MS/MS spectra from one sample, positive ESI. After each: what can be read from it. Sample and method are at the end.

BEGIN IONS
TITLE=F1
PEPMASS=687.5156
283.2619 12 C18H35O2+
345.2059 12 C21H29O4+
346.2082 6
361.2007 7 C21H29O5+
361.2363 5 C22H33O4+
375.2179 6 C22H31O5+
376.2219 5
377.2307 11 C22H33O5+
399.2141 5
401.2301 11 C24H33O5+
403.2458 100 C24H35O5+
404.2484 23
405.2522 6
431.2810 9 C26H39O5+
684.4806 10
685.5074 18
687.5161 72 C42H71O7+ precursor
END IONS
Tentative composition C42H71O7+. A better scan would help confirm this. Confidence 0.58. tR 581 s.

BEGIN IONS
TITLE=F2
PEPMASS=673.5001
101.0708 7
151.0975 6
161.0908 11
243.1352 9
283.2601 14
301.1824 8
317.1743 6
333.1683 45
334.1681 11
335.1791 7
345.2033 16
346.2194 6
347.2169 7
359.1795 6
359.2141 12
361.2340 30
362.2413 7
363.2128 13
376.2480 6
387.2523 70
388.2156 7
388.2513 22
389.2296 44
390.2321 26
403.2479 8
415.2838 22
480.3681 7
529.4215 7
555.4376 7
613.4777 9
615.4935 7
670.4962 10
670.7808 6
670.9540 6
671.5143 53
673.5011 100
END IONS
Losses from the precursor: C2H4O2 to 613.4777. Fragments with one fitting formula: 101.0708 C4H9N2O+. tR 582 s.

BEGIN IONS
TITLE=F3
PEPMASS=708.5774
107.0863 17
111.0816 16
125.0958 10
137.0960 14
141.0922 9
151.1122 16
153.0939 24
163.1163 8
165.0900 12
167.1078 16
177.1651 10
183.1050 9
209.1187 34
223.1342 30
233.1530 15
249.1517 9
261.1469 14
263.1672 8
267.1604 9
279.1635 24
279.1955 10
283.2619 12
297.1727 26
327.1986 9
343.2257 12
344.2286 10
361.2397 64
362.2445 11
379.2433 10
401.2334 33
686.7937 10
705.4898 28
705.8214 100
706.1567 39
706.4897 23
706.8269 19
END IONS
Fragments with one fitting formula: 167.1078 C10H15O2+, 151.1122 C10H15O+, 107.0863 C8H11+. tR 585 s.

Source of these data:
Sample origin: Homo sapiens
Mass spectrometer: maXis
Run details: method: reverse phase C18, ESI positive, maXis Impact HD; clinical group: transplant recipients, chronic illness; time: lab visit; treatment: immunosuppressant therapy after organ transplant; extract: methanol 100%; material: hand skin swab; side: Right
Project: ImmunosuppressantStudy Skin mzXML PUBLIC
